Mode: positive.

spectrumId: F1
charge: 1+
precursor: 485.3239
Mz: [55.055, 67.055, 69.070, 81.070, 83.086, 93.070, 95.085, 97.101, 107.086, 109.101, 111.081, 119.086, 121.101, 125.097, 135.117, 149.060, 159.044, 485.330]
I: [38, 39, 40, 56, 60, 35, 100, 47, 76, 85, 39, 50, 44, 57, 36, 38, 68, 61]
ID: Tentative formulas, best first: C30H45O5+ (96% of fragment height); C28H46NaO5+ (100% of fragment height); C25H45N2O7+ (100% of fragment height). Under C30H45O5+: main product ions: 159.044 C10H7O2+, 149.060 C9H9O2+, 135.117 C10H15+, 119.086 C9H11+, 111.081 C7H11O+, 109.101 C8H13+, 107.086 C8H11+, 97.101 C7H13+, 95.085 C7H11+, 93.070 C7H9+, 83.086 C6H11+, 81.070 C6H9+, 69.070 C5H9+, 67.055 C5H7+, 55.055 C4H7+. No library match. Retention time: 5.9 min.

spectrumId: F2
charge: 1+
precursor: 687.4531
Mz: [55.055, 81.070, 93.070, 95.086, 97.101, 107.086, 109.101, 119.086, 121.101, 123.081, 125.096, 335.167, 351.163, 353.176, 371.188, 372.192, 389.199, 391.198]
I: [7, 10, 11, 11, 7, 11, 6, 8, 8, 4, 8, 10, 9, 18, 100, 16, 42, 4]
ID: Low-mass fragments fit 119.086 C9H11+, 109.101 C8H13+, 107.086 C8H11+, 97.101 C7H13+, 95.086 C7H11+, 93.070 C7H9+, 81.070 C6H9+, 55.055 C4H7+. Formula: undetermined. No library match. Retention time: 5.9 min.

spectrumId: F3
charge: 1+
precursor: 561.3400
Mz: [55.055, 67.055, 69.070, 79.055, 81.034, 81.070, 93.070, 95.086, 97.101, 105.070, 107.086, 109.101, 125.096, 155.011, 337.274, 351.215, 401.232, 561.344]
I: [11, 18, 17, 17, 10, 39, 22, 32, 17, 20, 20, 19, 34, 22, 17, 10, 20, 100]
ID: Low-mass fragments fit 109.101 C8H13+, 107.086 C8H11+, 105.070 C8H9+, 97.101 C7H13+, 95.086 C7H11+, 93.070 C7H9+, 81.070 C6H9+, 81.034 C5H5O+, 79.055 C6H7+, 69.070 C5H9+, 67.055 C5H7+, 55.055 C4H7+. Tentative formulas, best first: C30H50NaO8+ (95% of fragment height). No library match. Retention time: 5.9 min.

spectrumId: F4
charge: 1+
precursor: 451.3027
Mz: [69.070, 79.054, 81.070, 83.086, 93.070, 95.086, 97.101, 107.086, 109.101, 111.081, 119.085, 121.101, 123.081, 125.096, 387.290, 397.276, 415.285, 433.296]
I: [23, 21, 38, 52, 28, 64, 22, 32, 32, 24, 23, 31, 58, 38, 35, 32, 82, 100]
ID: Low-mass fragments fit 123.081 C8H11O+, 119.085 C9H11+, 111.081 C7H11O+, 109.101 C8H13+, 107.086 C8H11+, 97.101 C7H13+, 95.086 C7H11+, 93.070 C7H9+, 83.086 C6H11+, 81.070 C6H9+, 79.054 C6H7+, 69.070 C5H9+. Formula: undetermined. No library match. Retention time: 5.9 min.

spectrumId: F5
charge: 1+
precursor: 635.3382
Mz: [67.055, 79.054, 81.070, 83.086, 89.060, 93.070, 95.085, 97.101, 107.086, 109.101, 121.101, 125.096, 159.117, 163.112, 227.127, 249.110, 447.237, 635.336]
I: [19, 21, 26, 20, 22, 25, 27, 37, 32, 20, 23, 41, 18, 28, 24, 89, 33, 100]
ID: Low-mass fragments fit 163.112 C11H15O+, 159.117 C12H15+, 109.101 C8H13+, 107.086 C8H11+, 97.101 C7H13+, 95.085 C7H11+, 93.070 C7H9+, 89.060 C4H9O2+, 83.086 C6H11+, 81.070 C6H9+, 79.054 C6H7+, 67.055 C5H7+. Commonly read as 89.060 (polyethylene glycol unit), though other structures fit. Tentative formulas, best first: C32H52NaO11+ (100% of fragment height). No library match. Retention time: 5.9 min.

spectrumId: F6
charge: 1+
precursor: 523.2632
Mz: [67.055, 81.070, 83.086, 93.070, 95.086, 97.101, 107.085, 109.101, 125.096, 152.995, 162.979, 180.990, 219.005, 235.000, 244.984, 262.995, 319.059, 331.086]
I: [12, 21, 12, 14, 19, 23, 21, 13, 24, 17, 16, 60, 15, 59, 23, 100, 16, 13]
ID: Ion formula probably C24H44O10P+. Retention time: 5.9 min.
Possible structures for C24H43O10P [M+H]+ (probability): CCCCOC(=O)CC(C(=O)OCCCC)P(=O)(O)C(CC(=O)OCCCC)C(=O)OCCCC (in silico) (22%); other (78%)
Peaks: 67.055 C5H7+; 81.070 C6H9+; 83.086 C6H11+; 93.070 C7H9+; 95.086 C7H11+; 97.101 C7H13+; 107.085 C8H11+; 109.101 C8H13+; 152.995 C3H6O5P+; 162.979 C4H4O5P+; 180.990 C4H6O6P+; 219.005 C7H8O6P+; 235.000 C7H8O7P+; 244.984 C8H6O7P+; 262.995 C8H8O8P+

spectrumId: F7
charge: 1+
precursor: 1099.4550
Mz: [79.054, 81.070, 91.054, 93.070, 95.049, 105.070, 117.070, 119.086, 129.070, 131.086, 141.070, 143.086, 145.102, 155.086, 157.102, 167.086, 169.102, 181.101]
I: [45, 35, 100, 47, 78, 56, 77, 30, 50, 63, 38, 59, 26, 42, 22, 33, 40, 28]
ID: Low-mass fragments fit 169.102 C13H13+, 157.102 C12H13+, 155.086 C12H11+, 145.102 C11H13+, 143.086 C11H11+, 141.070 C11H9+, 131.086 C10H11+, 129.070 C10H9+, 119.086 C9H11+, 117.070 C9H9+, 105.070 C8H9+, 95.049 C6H7O+, 93.070 C7H9+, 91.054 C7H7+, 81.070 C6H9+, 79.054 C6H7+. Commonly read as 91.054 (benzyl or tropylium), though other structures fit. Formula: undetermined. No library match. Retention time: 5.9 min.

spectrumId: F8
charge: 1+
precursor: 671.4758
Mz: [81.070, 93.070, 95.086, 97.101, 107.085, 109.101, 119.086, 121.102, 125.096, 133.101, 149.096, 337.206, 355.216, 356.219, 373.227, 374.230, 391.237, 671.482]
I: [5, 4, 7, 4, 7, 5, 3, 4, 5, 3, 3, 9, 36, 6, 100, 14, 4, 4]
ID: Low-mass fragments fit 107.085 C8H11+, 95.086 C7H11+. Tentative formulas, best first: C36H68N2O7P+ (100% of fragment height). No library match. Retention time: 5.9 min.

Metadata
Source: Homo sapiens
Instrument: Q Exactive
This injection: material: feces; extract: 90% methanol; method: C18 RP-UHPLC Q Exactive positive; swab type: S3
Study: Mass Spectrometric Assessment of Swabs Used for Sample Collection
